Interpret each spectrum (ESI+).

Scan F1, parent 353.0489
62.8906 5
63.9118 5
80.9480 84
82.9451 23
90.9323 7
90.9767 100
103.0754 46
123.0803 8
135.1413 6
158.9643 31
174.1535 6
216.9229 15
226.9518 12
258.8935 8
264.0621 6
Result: Reads as inorganic or metal-containing ion. RT = 5.1 min

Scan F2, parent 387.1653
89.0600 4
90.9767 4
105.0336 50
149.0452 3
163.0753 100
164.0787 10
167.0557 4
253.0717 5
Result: Ranked ion formulas (unconfirmed): C19H23N4O5+ 0.08. RT = 5.5 min

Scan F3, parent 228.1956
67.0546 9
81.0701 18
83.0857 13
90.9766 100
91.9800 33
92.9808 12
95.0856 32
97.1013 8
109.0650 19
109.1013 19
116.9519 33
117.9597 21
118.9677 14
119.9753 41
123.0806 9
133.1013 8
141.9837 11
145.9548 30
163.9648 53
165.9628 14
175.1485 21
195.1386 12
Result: Tentative composition C13H26NO2+. Some main peaks are unassigned, so the spectrum may be mixed. RT = 6.2 min

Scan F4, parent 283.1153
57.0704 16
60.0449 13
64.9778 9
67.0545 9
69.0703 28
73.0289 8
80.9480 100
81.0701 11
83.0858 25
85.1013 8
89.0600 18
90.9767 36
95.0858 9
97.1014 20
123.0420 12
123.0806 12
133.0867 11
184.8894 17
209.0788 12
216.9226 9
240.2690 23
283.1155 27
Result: Tentative composition C12H20NaO6+. This spectrum alone may not be enough to confirm it. RT = 6.5 min

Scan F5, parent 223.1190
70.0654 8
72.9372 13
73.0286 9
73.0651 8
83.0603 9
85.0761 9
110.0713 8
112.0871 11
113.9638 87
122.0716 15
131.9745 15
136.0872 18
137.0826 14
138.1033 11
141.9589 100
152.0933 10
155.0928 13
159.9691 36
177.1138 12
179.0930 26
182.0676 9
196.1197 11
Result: Neutral losses: CH2O2 to 177.1138. Low-mass fragments fit 155.0928 C6H11N4O+, 110.0713 C5H8N3+, 85.0761 C4H9N2+, 83.0603 C4H7N2+, 73.0651 C4H9O+, 73.0286 C3H5O2+, 70.0654 C4H8N+. RT = 7.9 min

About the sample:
Sample: blank injection
